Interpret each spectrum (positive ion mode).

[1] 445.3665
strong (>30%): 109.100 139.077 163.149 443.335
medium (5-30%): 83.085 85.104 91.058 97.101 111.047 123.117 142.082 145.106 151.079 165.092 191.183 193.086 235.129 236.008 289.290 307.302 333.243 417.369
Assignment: Ion formula C29H49O3+; adduct and structure open. A better scan would help confirm this. Retention 8.6 min.

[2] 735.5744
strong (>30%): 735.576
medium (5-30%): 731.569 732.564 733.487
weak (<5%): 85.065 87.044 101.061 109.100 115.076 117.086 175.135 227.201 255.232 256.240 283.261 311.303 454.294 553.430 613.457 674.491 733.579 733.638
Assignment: Small ions: 87.044 C4H7O2+, 85.065 C5H9O+. Retention 8.4 min.

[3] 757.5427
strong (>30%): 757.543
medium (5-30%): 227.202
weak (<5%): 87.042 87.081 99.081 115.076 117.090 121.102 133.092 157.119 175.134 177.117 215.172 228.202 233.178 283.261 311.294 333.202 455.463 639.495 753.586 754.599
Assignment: Small ions: 115.076 C6H11O2+, 99.081 C6H11O+. Retention 8.5 min.

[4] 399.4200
strong (>30%): 83.086 [C6H11+] 97.101 [C7H13+] 397.348
medium (5-30%): 84.089 85.101 [C6H13+] 99.118 [C7H15+] 101.044 111.116 113.133 [C8H17+] 125.130 135.059 153.164 [C11H21+] 175.119 264.162 293.074 347.365 382.365
weak (<5%): 101.096 [C6H13O+] 141.161 154.171 201.159 232.189
Assignment: Ion formula probably C26H55O2+. Confidence 0.58. Retention 8.7 min.
Chance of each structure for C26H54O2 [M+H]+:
6% 1,2-hexacosanediol, CCCCCCCCCCCCCCCCCCCCCCCCC(O)CO
6% hexacosane-1,14-diol, CCCCCCCCCCCCC(O)CCCCCCCCCCCCCO
5% CCCCCCCCCCCC(O)CCCCCCCCCCCCCCO
4% CCCCCCCCCCCCCCC(O)CCCCCCCCCCCO
4% hexacosane-1,19-diol, CCCCCCCC(O)CCCCCCCCCCCCCCCCCCO
75% not listed

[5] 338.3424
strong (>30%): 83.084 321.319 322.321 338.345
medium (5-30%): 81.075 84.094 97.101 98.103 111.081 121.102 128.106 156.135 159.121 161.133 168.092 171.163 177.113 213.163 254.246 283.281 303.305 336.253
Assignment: Mass differences fit H2O + NH3 to 303.305. Small ions: 111.081 C7H11O+. Retention 8.4 min.

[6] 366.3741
strong (>30%): 366.374 [C24H48NO+ precursor]
medium (5-30%): 83.085 [C6H11+] 97.101 [C7H13+] 109.101 [C8H13+] 111.117 [C8H15+] 114.093 135.116 [C10H15+] 142.124 331.337 349.347 [C24H45O+ loss of NH3] 350.351
weak (<5%): 85.099 95.085 [C7H11+] 97.066 111.080 [C7H11O+] 125.094 128.107 [C7H14NO+] 149.132 [C11H17+] 156.137 [C9H18NO+] 240.233 [C15H30NO+ loss of C9H18] 254.249 268.263 [C17H34NO+ loss of C7H14]
Assignment: Likely formula C24H47NO ([M+H]+, ion C24H48NO+). Likely class: Fatty Acyls. Confidence 0.90. Retention 8.5 min.

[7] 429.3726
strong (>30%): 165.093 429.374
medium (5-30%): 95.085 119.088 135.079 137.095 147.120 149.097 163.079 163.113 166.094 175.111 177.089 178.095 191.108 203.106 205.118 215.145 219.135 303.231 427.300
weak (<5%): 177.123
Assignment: Ion formula C29H49O2+; adduct and structure open. A better scan would help confirm this. Retention 8.6 min.

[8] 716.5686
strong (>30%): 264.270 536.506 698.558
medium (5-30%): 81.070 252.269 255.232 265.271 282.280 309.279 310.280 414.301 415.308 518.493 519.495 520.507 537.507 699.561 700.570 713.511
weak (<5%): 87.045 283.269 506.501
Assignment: Ion formula C40H78NO9+; adduct and structure open. Retention 8.5 min.

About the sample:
Species: Homo sapiens
MS platform: maXis
Preparation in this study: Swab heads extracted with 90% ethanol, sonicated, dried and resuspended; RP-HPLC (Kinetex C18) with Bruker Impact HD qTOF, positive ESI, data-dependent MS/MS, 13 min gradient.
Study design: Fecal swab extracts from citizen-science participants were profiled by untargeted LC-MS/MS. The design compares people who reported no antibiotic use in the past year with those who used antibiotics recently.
Extract: 90% ethanol
Method: RP C18 LC-MS/MS positive, maXis qTOF
Material: feces (swab extract)
Study: AMG 500 antibiotics 09222016
